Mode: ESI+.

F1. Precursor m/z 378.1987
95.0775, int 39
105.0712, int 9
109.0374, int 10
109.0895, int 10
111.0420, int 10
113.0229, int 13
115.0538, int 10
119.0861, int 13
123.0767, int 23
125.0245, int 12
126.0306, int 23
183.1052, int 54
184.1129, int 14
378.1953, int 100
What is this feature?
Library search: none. Formula: undetermined. Small ions: 119.0861 C9H11+, 115.0538 C9H7+, 113.0229 C5H5O3+. Retention 28.1 min.

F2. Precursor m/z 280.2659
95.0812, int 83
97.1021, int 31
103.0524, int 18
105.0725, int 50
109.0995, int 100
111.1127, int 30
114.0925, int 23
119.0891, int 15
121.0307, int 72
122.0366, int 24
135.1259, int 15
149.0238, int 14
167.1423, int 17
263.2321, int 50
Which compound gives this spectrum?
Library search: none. Formula: undetermined. Retention 27.3 min.

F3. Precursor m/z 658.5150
133.0855, int 4 "C6H13O3+"
315.2870, int 7 "C19H39O3+"
353.2180, int 2
397.2474, int 2
415.2538, int 2 "C18H39O10+"
459.2775, int 19 "C20H43O11+"
460.2791, int 5
641.4817, int 57 "C33H69O11+"
642.4855, int 22
643.4818, int 5
658.5111, int 100 "C33H72NO11+ precursor"
Annotation?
[M+NH4]+ of C33H68O11; a weak lead is C13-Alcohol-10-ethoxylate, CCCCCCCCCCCCCOCCOCCOCCOCCOCCOCCOCCOCCOCCOCCO or something close to it. Likely class: Organooxygen compounds. Retention 27.3 min.
Structure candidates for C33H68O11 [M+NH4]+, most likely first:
  C13-Alcohol-10-ethoxylate, CCCCCCCCCCCCCOCCOCCOCCOCCOCCOCCOCCOCCOCCOCCO: 0.22
  CC(C)CCCCCCCCCCOCCOCCOCCOCCOCCOCCOCCOCCOCCOCCO: 0.05
  something else: 0.73

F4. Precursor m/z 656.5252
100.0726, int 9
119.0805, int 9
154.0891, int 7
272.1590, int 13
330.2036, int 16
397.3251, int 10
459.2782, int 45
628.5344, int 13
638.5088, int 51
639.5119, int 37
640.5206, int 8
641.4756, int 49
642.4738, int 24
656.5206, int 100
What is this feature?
Ion formula probably C41H70NO5+. Retention 28.4 min.

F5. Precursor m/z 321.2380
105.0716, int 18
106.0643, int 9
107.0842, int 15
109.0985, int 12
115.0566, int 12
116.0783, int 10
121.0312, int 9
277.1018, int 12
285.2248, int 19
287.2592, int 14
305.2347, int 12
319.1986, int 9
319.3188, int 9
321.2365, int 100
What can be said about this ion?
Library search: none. Formula: undetermined. Small ions: 106.0643 C7H8N+. Retention 26.6 min.

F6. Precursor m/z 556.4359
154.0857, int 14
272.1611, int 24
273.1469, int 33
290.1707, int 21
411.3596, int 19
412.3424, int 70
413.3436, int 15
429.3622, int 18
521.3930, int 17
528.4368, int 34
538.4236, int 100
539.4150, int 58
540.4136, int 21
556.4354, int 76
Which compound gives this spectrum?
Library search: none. Formula: undetermined. Losses from the precursor: H2O to 538.4236, CO to 528.4368, H2O + NH3 to 521.3930. Retention 28.8 min.

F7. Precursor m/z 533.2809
291.2271, int 3
406.1409, int 2 "C27H20NO3+"
419.1486, int 6 "C28H21NO3+•"
420.1531, int 3
433.1531, int 43 "C28H21N2O3+"
434.1533, int 15
435.1617, int 2
447.1672, int 3 "C29H23N2O3+"
477.2152, int 2 "C31H29N2O3+"
531.3811, int 2
533.2776, int 100 "C35H37N2O3+ precursor"
Annotation?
C35H37N2O3+; most likely C35H36N2O3 as [M+H]+. No structure assigned. Likely class: Benzopyrans. Retention 28.5 min.
Structure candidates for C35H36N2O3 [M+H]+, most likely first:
  2-Anilino-3-methyl-6-(dibutylamino)fluoran, CCCCN(CCCC)c1ccc2c(c1)Oc1cc(C)c(Nc3ccccc3)cc1C21OC(=O)c2ccccc21: 0.30
  CCCCN(CCCC)c1ccc2c(c1)Oc1cc(Nc3ccccc3)c(C)cc1C21OC(=O)c2ccccc21: 0.05
  CCCCN(CCCC)c1ccc2c(c1)C1(OC(=O)c3ccccc31)c1cc(Nc3ccccc3)c(C)cc1O2: 0.03
  something else: 0.62

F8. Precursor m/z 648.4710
147.0807, int 3 "C10H11O+"
291.2250, int 4
292.2343, int 3
305.2519, int 6 "C14H33N4O3+"
335.1620, int 5 "C22H23O3+"
349.2710, int 6 "C22H37O3+"
357.1652, int 3
491.2802, int 9
613.4285, int 6 "C35H57N4O5+"
631.4402, int 52 "C35H59N4O6+"
632.4346, int 22 "C34H58N5O6+"
633.4575, int 5
646.4970, int 3
648.4651, int 100 "C35H62N5O6+ precursor"
Which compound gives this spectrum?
Ion formula probably C35H62N5O6+. Retention 26.6 min.

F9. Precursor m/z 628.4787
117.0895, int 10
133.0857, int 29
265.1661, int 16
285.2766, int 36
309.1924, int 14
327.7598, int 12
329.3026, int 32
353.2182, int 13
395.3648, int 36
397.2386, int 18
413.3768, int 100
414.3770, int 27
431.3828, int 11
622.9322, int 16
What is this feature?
Ion formula probably C35H66NO8+. Retention 28.7 min.

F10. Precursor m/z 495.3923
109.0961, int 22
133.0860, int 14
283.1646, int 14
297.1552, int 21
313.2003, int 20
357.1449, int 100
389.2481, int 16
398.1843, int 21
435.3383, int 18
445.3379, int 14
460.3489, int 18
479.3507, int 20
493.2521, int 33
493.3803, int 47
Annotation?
Ion formula probably C26H55O8+. Another ion of the same compound would help confirm this. Some main peaks are unassigned, so the spectrum may be mixed. Retention 27.2 min.

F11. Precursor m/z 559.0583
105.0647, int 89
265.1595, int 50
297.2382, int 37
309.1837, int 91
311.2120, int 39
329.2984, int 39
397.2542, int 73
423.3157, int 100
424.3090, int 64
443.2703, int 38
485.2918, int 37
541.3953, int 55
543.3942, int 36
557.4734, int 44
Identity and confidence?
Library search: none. Formula: undetermined. Small ions: 105.0647 C3H9N2O2+. Retention 27.8 min.

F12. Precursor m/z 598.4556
255.2312, int 100 "C16H31O2+"
256.2354, int 22
299.2627, int 5
371.2279, int 7 "C16H35O9+"
387.3065, int 6
388.3124, int 5
581.4229, int 53 "C30H61O10+"
582.4271, int 13
583.4370, int 6
598.4582, int 36
Which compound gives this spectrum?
[M+NH4]+ of C30H60O10; a weak lead is CCCCCCCCCCCCCC(=O)OCCOCCOCCOCCOCCOCCOCCOCCO or something close to it. Likely class: Fatty Acyls. A better scan would help confirm this. Retention 28.4 min.
Structure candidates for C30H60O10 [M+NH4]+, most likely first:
  CCCCCCCCCCCCCC(=O)OCCOCCOCCOCCOCCOCCOCCOCCO: 0.34
  something else: 0.66

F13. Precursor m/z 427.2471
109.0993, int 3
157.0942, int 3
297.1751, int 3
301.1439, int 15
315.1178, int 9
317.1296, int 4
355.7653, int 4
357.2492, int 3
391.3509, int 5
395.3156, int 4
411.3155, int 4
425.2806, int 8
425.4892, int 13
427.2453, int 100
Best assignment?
Ion formula probably C24H36NaO5+. Retention 28.6 min.

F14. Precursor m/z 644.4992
133.0846, int 5 "C6H13O3+"
301.2729, int 10 "C18H37O3+"
302.2782, int 4
309.1829, int 8 "C21H25O2+"
335.1599, int 4
345.2968, int 3 "C20H41O4+"
353.2144, int 4 "C16H33O8+"
459.2790, int 15 "C20H43O11+"
460.2823, int 3
627.4673, int 59 "C32H67O11+"
628.4688, int 24
629.4708, int 7
631.4454, int 9
644.4918, int 100 "C32H70NO11+ precursor"
What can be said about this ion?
C32H70NO11+; most likely C32H66O11 as [M+NH4]+. No structure assigned. Retention 26.8 min.
Structure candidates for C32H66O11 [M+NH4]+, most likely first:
  CCCCCCCCCCCCOCCOCCOCCOCCOCCOCCOCCOCCOCCOCCO: 0.49
  something else: 0.51

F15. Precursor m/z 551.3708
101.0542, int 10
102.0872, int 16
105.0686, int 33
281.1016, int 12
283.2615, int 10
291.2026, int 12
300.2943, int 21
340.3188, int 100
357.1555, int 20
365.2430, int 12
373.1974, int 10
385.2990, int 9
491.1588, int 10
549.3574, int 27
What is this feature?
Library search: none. Formula candidates: C30H51N2O7+ (50% of fragment height). Retention 26.7 min.

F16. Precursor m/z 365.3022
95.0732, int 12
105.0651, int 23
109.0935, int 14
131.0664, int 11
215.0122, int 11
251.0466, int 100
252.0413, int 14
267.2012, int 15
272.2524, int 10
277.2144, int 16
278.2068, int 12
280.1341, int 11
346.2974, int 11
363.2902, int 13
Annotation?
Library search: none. Formula: undetermined. Small ions: 105.0651 C3H9N2O2+. Retention 27.8 min.

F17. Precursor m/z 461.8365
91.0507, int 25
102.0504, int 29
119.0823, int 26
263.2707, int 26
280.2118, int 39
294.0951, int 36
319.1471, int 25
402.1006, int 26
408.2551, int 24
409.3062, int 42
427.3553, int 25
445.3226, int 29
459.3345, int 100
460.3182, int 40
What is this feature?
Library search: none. Formula: undetermined. Retention 26.7 min.

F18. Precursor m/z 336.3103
89.0559, int 5
107.0698, int 11 "C4H11O3+"
133.0845, int 41
151.0964, int 39 "C6H15O4+"
319.2830, int 100 "C18H39O4+"
320.2871, int 20
Identity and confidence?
Likely Triethylene Glycol Monododecyl Ether, CCCCCCCCCCCCOCCOCCOCCO or a close isomer (C18H38O4, [M+NH4]+). Likely class: Organooxygen compounds. Retention 27.5 min.
Structure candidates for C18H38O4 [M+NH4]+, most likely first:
  Triethylene Glycol Monododecyl Ether, CCCCCCCCCCCCOCCOCCOCCO: 0.80
  something else: 0.20

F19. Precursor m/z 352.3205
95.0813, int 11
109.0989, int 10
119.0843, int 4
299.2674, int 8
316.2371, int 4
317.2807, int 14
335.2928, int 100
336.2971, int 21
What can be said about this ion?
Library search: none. Formula candidates: C22H42NO2+ (37% of fragment height). Top candidate: [M+H]+ of C22H41NO2. Under C22H42NO2+: fragments: 335.2928 C22H39O2+, 317.2807 C22H37O+, 119.0843 C9H11+. Losses from the precursor: NH3 to 335.2928, H2O + NH3 to 317.2807. Retention 27.8 min.

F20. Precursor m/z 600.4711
133.0866, int 8
301.2747, int 15 "C21H35N+•"
309.1882, int 5 "C14H29O7+"
415.2525, int 23 "C18H39O10+"
416.2570, int 5
539.4151, int 5 "C28H59O9+"
583.4399, int 100 "C30H63O10+"
584.4407, int 37
585.4412, int 7
600.4663, int 80 "C30H66NO10+ precursor"
Which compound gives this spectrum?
[M+NH4]+ of C30H62O10; a weak lead is Polidocanol, CCCCCCCCCCCCOCCOCCOCCOCCOCCOCCOCCOCCOCCO or something close to it. Retention 27.0 min.
Structure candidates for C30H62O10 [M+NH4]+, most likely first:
  Polidocanol, CCCCCCCCCCCCOCCOCCOCCOCCOCCOCCOCCOCCOCCO: 0.55
  something else: 0.45

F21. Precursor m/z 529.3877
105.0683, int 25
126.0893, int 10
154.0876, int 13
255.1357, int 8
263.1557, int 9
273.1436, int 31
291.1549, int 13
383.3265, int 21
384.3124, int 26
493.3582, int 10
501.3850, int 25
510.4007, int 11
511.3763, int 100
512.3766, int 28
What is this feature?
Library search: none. Formula: undetermined. Losses from the precursor: C6H10O4 to 383.3265. Retention 26.7 min.

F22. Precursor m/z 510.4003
255.2307, int 100 "C16H31O2+"
256.2298, int 20
299.2520, int 6
327.1948, int 4
493.3737, int 10 "C26H53O8+"
494.3782, int 6
508.5414, int 44
What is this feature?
[M+NH4]+ of C26H52O8; a weak lead is CCCCCCCCCCCCCC(=O)OCCOCCOCCOCCOCCOCCO or something close to it. A better scan would help confirm this. Retention 28.6 min.
Structure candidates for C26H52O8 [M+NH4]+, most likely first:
  CCCCCCCCCCCCCC(=O)OCCOCCOCCOCCOCCOCCO: 0.54
  something else: 0.46

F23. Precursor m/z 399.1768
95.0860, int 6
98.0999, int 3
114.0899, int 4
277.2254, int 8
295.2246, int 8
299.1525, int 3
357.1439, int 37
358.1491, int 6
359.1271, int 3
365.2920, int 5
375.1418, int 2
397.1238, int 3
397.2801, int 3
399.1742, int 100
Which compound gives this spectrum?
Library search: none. Formula: undetermined. Small ions: 95.0860 C7H11+. Retention 28.1 min.

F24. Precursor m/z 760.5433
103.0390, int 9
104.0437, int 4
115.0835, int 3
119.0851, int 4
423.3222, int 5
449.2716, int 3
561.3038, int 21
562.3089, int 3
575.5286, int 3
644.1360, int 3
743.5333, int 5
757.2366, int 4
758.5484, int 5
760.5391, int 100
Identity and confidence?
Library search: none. Formula: undetermined. Small ions: 119.0851 C9H11+, 103.0390 C4H7O3+. Retention 27.7 min.

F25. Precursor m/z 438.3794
133.0835, int 15
239.1457, int 6
315.2834, int 4
357.1472, int 14
421.3502, int 100 "C23H49O6+"
422.3518, int 17
423.3588, int 5
What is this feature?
Ion formula probably C23H52NO6+. This spectrum alone may not be enough to confirm it. Retention 27.9 min.
Structure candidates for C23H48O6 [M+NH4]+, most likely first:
  2-[2-[2-[2-(2-tridecoxyethoxy)ethoxy]ethoxy]ethoxy]ethanol, CCCCCCCCCCCCCOCCOCCOCCOCCOCCO: 0.17
  something else: 0.83

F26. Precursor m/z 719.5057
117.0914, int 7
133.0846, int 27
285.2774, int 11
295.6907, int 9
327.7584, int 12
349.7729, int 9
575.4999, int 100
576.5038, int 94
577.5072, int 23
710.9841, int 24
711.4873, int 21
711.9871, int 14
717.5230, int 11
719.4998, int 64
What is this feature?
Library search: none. Formula: undetermined. Small ions: 117.0914 C6H13O2+. Retention 28.3 min.

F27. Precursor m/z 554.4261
133.0895, int 5
255.2301, int 100 "C16H31O2+"
256.2308, int 27
327.1984, int 5 "C14H31O8+"
387.3037, int 9
537.3955, int 33 "C28H57O9+"
538.3907, int 10 "C27H56NO9+"
539.4142, int 7
552.3888, int 7
552.5646, int 13
554.4253, int 18 "C28H60NO9+ precursor"
What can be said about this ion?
[M+NH4]+ of C28H56O9; a weak lead is CCCCCCCCCCCCCC(=O)OCCOCCOCCOCCOCCOCCOCCO or something close to it. Retention 28.5 min.
Structure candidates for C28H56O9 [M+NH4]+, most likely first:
  CCCCCCCCCCCCCC(=O)OCCOCCOCCOCCOCCOCCOCCO: 0.69
  something else: 0.31

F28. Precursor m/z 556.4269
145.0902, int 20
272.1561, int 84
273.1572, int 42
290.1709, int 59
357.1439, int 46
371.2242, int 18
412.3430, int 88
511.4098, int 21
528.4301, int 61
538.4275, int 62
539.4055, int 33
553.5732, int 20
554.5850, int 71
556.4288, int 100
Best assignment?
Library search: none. Formula: undetermined. Losses from the precursor: CO to 528.4301. Retention 28.0 min.

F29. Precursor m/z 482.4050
133.0861, int 14
283.1747, int 100 "C12H27O7+"
284.1751, int 13
465.3760, int 79 "C25H53O7+"
466.3795, int 14
467.3838, int 4
480.5148, int 5
Which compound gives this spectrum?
C25H56NO7+; most likely C25H52O7 as [M+NH4]+. No structure assigned. A better scan would help confirm this. Retention 27.8 min.
Structure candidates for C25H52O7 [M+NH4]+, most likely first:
  CCCCCCCCCCCCCOCCOCCOCCOCCOCCOCCO: 0.27
  CCCCCCCCCCCC(C)OCCOCCOCCOCCOCCOCCO (in silico): 0.04
  CCCCCCC(CCCCC)COCCOCCOCCOCCOCCOCCO: 0.03
  something else: 0.66

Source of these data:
Sample origin: Paracoccus homiensis
Acquired on: micrOTOF-Q II
Study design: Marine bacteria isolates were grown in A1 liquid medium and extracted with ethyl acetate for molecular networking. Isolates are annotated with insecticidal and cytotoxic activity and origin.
Medium: A1 liquid medium
Insecticidal activity class: C
Method: C18 reverse phase, ESI positive, micrOTOF-Q II
Extract: ethyl acetate
Material: bacterial culture extract
Study: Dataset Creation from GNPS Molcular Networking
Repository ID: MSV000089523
